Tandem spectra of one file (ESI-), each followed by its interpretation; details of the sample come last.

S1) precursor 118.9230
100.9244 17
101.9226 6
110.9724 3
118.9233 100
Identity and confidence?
Reads as inorganic or metal-containing ion. A better scan would help confirm this. Estimated probability 0.78. The spectrum may be mixed. Eluted at 11.5 min. Energy setting: 21.5.

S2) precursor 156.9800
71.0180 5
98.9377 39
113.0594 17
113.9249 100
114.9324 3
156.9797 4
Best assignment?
Reads as inorganic or metal-containing ion. Estimated probability 0.80. Eluted at 11.5 min. Energy setting: 21.5.

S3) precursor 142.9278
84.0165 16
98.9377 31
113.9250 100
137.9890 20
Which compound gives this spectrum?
Reads as inorganic or metal-containing ion. Estimated probability 0.65. The spectrum may be mixed. Eluted at 11.5 min. Energy setting: 21.5.

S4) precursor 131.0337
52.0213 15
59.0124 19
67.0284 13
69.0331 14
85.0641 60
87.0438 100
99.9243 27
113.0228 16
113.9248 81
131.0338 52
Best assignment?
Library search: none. Formula: undetermined. Losses from the precursor: CO2 to 87.0438. The spectrum may be mixed. Eluted at 11.5 min. Energy setting: 21.5.

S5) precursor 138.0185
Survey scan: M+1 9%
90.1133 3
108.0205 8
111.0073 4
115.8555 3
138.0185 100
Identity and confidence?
Reads as inorganic or metal-containing ion. A better scan would help confirm this. Estimated probability 0.78. Eluted at 11.5 min. Energy setting: 21.5.

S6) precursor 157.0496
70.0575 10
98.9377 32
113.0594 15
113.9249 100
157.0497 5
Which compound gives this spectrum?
Reads as inorganic or metal-containing ion. Estimated probability 0.80. The spectrum may be mixed. Eluted at 11.5 min. Energy setting: 21.5.

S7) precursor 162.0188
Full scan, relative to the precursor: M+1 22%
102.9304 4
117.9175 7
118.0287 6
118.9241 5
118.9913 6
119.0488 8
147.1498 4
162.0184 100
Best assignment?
Reads as inorganic or metal-containing ion. A better scan would help confirm this. Estimated probability 0.78. Eluted at 11.5 min. Energy setting: 21.5.

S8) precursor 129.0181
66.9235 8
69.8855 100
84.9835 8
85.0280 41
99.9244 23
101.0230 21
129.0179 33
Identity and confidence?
Reads as inorganic or metal-containing ion. Estimated probability 0.80. The spectrum may be mixed. Eluted at 11.5 min. Energy setting: 21.5.

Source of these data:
Source: Solanum lycopersicum
Instrument: Thermo Q Exactive Plus Orbitrap
Study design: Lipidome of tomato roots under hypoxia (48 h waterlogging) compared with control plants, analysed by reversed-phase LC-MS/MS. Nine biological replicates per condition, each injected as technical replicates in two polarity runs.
Treatment: control (no waterlogging)
Strain: Moneymaker
Extract: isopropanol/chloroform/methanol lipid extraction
Material: roots
Method: C30 reversed phase, negative mode
Project: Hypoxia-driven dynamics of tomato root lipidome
